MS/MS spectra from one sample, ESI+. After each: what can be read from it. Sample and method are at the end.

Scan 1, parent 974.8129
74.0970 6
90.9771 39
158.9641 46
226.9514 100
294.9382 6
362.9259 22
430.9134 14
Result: Reads as salt cluster ion (C14H10O24F6Na13+). Retention 13.2 min.

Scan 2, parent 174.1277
73.0289 6
102.0917 3
104.0705 3
118.0653 9 C8H8N+
132.0808 26 C9H10N+
144.0808 4 C10H10N+
145.0879 5
148.0968 4
159.1043 7 C11H13N+•
174.1277 100 precursor
Result: [M+H]+ of C12H15N, probably 2,2,4-Trimethyl-1,2-dihydroquinoline, CC1=CC(C)(C)Nc2ccccc21. Likely class: Quinolines and derivatives. Retention 13.2 min.
Candidates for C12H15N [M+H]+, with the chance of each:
- 2,2,4-Trimethyl-1,2-dihydroquinoline, CC1=CC(C)(C)Nc2ccccc21 0.74
- something else 0.26

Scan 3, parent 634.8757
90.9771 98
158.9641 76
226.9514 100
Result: Reads as inorganic or metal-containing ion. Retention 13.3 min.

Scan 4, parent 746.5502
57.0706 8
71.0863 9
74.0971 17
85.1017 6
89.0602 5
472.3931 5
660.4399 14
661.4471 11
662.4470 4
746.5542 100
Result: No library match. No confident formula. Fragments with one fitting formula: 89.0602 C4H9O2+, 85.1017 C6H13+. Possible markers: 89.0602 (polyethylene glycol unit). Retention 13.3 min.

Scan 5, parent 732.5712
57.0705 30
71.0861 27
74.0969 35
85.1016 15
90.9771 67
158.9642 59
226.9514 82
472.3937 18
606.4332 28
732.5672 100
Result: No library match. No confident formula. Fragments with one fitting formula: 85.1016 C6H13+, 74.0969 C4H12N+. Retention 13.3 min.

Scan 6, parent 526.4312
57.0705 9 C4H9+
71.0861 5 C5H11+
74.0970 18
89.0602 100
90.9772 7
129.9877 6
133.0861 56
177.1122 12
217.8648 6
327.2009 7 C14H31O8+
Result: Ion formula probably C27H60NO8+. Retention 13.3 min.
Candidates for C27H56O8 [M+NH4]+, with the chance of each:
- CCCCCCCCCCCCCOCCOCCOCCOCCOCCOCCOCCO 0.24
- CC(C)CCCCCCCCCCOCCOCCOCCOCCOCCOCCOCCO 0.03
- CCCCCCCCCCCC(C)OCCOCCOCCOCCOCCOCCOCCO (in silico) 0.03
- something else 0.70

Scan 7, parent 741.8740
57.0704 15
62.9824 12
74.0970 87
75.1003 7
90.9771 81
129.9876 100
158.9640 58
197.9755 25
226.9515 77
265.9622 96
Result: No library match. No confident formula. Retention 13.3 min.

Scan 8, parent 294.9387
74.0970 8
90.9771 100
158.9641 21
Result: Reads as inorganic or metal-containing ion. Retention 13.3 min.

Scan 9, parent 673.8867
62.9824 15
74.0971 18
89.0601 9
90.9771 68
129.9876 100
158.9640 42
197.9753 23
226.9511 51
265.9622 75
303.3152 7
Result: Reads as inorganic or metal-containing ion. Retention 13.3 min.

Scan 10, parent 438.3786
57.0706 37 C4H9+
69.0705 25 C5H9+
74.0971 39
83.0861 21 C6H11+
89.0602 100
95.0859 21 C7H11+
97.1014 17 C7H13+
129.9877 27
133.0860 47
239.1488 24 C10H23O6+
Result: Ion formula C23H52NO6+; adduct and structure open. A better scan would help confirm this. Retention 13.3 min.

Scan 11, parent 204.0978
72.0450 31 C3H6NO+
73.0290 83 C3H5O2+
90.0555 41 C3H8NO2+
112.0866 4 C5H10N3+
115.9639 4
116.0527 13
129.8537 3
132.0765 28 C4H10N3O2+
158.0923 9 C6H12N3O2+
204.0978 100 precursor
Result: Ion formula probably C7H14N3O4+. Retention 13.3 min.

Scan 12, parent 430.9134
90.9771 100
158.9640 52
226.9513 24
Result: Reads as salt cluster ion (C6H6O12Na7+). Retention 13.3 min.

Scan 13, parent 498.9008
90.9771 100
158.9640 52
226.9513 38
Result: Reads as salt cluster ion (C7H3O10F6Na6+). Retention 13.3 min.

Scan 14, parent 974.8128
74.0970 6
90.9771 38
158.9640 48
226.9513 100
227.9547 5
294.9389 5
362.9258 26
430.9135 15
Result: Reads as salt cluster ion (C14H10O24F6Na13+). Retention 13.3 min.

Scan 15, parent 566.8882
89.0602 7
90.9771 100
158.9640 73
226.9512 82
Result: Reads as inorganic or metal-containing ion. Retention 13.4 min.

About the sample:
Source given for the study: environmental samples
Acquired on: Q Exactive HF
Preparation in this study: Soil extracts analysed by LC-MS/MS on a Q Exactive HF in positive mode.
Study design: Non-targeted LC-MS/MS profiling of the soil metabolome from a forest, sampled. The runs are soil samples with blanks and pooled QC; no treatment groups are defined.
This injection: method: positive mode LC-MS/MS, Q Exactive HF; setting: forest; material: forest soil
Project: Tuebingen Forest Soil Meta-Metabolome
Keywords: Soil, Meta-Metabolome
